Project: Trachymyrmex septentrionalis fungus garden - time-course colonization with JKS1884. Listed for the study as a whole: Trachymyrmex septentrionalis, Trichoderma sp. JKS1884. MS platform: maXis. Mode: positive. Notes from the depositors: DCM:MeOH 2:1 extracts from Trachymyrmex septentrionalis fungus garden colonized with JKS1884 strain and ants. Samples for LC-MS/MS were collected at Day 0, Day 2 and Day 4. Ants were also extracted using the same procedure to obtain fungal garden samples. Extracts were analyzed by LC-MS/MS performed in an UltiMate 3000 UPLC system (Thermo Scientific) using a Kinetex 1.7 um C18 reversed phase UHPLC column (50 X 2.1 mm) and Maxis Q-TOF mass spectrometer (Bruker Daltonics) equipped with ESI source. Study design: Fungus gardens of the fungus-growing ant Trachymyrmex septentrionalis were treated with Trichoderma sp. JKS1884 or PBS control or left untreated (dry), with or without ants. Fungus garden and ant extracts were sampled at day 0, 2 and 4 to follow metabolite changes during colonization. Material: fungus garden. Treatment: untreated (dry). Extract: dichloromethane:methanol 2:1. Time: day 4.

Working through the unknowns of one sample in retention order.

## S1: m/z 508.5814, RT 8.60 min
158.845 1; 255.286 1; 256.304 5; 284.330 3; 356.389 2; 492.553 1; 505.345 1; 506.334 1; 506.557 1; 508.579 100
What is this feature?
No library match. No formula scored well.

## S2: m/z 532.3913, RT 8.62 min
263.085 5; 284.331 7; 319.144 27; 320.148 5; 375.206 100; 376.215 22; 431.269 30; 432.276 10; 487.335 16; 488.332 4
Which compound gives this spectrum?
Best ion formula, uncertain: C32H55NO3P+. This scan alone may not settle the call.

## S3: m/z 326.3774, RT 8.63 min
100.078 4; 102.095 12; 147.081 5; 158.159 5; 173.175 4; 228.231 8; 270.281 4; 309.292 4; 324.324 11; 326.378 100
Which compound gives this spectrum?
Composition C22H48N+; not identified further. This scan alone may not settle the call.

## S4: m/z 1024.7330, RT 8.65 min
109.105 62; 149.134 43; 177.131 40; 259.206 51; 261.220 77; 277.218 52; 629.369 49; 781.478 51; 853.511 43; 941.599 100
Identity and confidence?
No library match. No formula scored well. Fragments with one fitting formula: 149.134 C11H17+.

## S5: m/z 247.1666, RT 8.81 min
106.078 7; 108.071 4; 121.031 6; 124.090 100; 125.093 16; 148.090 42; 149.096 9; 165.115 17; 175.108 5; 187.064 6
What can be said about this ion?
Composition C12H19N6+; not identified further. This scan alone may not settle the call. Some main peaks are unassigned, so the spectrum may be mixed.

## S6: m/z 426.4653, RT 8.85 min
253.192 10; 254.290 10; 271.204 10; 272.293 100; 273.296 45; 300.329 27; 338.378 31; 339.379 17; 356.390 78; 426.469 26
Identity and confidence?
Best ion formula, uncertain: C28H60NO+.

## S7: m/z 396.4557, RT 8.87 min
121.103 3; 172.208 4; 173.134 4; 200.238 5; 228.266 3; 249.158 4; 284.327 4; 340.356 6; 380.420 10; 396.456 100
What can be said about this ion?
Best ion formula, uncertain: C27H58N+.

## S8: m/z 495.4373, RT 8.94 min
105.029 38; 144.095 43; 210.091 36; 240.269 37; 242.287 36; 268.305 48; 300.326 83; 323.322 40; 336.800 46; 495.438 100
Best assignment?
Best ion formula, uncertain: C29H60NaO4+. Another ion of the same compound would help confirm this.

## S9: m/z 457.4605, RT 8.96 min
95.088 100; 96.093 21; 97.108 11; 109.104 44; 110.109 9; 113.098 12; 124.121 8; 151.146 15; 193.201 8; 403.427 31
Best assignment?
C29H61O3+; most likely C29H60O3 as [M+H]+. No structure assigned. Some main peaks are unassigned, so the spectrum may be mixed.

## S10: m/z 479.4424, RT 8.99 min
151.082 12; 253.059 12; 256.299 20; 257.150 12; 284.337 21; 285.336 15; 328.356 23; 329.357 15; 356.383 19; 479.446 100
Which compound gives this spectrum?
Composition C29H60NaO3+; not identified further. Another ion of the same compound would help confirm this. Some main peaks are unassigned, so the spectrum may be mixed.

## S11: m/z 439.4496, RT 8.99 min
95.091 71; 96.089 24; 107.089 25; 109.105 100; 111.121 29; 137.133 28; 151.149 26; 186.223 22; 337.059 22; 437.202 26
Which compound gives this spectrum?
Best ion formula, uncertain: C29H59O2+. This scan alone may not settle the call.

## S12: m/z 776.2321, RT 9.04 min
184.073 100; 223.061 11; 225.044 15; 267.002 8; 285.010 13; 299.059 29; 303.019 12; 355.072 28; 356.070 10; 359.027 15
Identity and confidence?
Reads as siloxane background ion. This scan alone may not settle the call. (p = 0.93)

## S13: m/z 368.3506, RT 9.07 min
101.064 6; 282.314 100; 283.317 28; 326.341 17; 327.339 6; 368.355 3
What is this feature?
Composition C23H46NO2+; not identified further. This scan alone may not settle the call.

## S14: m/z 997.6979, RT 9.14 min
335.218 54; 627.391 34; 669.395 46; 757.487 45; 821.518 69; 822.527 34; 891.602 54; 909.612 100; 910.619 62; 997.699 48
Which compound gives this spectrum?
Best ion formula, uncertain: C61H99NaO7P+. Another ion of the same compound would help confirm this. (p = 0.72)

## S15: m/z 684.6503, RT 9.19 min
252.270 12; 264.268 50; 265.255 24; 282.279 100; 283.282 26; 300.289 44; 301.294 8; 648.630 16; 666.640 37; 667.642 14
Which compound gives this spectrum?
Best ion formula, uncertain: C42H86NO5+. This scan alone may not settle the call.

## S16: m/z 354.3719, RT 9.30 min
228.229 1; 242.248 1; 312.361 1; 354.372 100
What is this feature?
Composition C23H48NO+; not identified further. This scan alone may not settle the call.

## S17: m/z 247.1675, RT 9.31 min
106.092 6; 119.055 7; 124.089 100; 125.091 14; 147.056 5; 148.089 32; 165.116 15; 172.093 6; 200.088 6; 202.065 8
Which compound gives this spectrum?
Best ion formula, uncertain: C12H19N6+. This spectrum alone may not be enough to confirm it. Some main peaks are unassigned, so the spectrum may be mixed.

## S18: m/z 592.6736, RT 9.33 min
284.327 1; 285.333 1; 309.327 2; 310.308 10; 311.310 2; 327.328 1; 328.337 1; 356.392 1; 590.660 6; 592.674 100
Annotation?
Best ion formula, uncertain: C41H86N+. This scan alone may not settle the call.

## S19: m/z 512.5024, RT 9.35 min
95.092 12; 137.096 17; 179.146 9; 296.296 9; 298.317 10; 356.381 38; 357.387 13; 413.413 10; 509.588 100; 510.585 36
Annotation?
Composition C32H66NO3+; not identified further. This scan alone may not settle the call. Some main peaks are unassigned, so the spectrum may be mixed.

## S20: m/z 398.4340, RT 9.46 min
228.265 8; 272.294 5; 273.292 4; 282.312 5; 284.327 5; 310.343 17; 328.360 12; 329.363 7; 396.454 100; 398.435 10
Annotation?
Best ion formula, uncertain: C26H56NO+. This scan alone may not settle the call. Some main peaks are unassigned, so the spectrum may be mixed.

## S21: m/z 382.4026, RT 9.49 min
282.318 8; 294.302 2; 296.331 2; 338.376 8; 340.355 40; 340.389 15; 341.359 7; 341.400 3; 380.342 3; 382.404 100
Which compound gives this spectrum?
Best ion formula, uncertain: C25H52NO+. This scan alone may not settle the call.

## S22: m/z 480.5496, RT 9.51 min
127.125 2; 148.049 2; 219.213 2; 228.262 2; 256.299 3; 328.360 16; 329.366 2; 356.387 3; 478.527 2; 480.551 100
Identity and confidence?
Best ion formula, uncertain: C33H70N+.

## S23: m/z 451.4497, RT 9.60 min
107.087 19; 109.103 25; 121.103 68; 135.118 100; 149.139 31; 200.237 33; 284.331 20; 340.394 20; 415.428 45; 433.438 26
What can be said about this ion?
C30H59O2+; most likely C30H58O2 as [M+H]+. No structure assigned.

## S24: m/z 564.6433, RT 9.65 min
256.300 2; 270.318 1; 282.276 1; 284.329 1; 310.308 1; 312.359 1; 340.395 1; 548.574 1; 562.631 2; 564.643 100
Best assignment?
Best ion formula, uncertain: C39H82N+. This scan alone may not settle the call.

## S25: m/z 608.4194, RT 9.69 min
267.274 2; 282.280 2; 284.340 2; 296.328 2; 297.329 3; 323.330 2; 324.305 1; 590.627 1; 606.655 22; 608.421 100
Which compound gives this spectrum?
Best ion formula, uncertain: C36H60NNaO3P+. Another ion of the same compound would help confirm this.

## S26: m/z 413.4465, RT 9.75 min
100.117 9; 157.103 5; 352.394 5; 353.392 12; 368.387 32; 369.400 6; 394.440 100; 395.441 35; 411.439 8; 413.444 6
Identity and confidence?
Best ion formula, uncertain: C26H57N2O+. Another ion of the same compound would help confirm this.

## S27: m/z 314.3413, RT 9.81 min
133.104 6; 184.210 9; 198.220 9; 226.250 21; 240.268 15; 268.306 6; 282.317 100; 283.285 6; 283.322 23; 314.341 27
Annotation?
Best ion formula, uncertain: C20H44NO+. This scan alone may not settle the call. (p = 0.79).
Assigned peaks: 282.317 = C19H40N+ (CH4O lost); 314.341 = C20H44NO+ precursor

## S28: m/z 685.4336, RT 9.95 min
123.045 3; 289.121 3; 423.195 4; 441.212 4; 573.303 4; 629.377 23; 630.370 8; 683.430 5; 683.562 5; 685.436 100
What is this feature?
Best ion formula, uncertain: C42H63NaO4P+. Another ion of the same compound would help confirm this.

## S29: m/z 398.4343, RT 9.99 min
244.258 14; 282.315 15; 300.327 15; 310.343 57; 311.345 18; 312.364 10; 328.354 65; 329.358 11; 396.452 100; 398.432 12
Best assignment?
Best ion formula, uncertain: C26H56NO+. This scan alone may not settle the call. Some main peaks are unassigned, so the spectrum may be mixed.

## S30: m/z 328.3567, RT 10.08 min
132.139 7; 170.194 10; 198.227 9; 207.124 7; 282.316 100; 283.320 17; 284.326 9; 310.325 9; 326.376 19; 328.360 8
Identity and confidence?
C21H46NO+; most likely C21H45NO as [M+H]+. No structure assigned. This scan alone may not settle the call. (p = 0.84).
Assigned peaks: 132.139 = C7H18NO+ (C14H28 lost); 282.316 = C19H40N+ (C2H6O lost); 328.360 = C21H46NO+ precursor
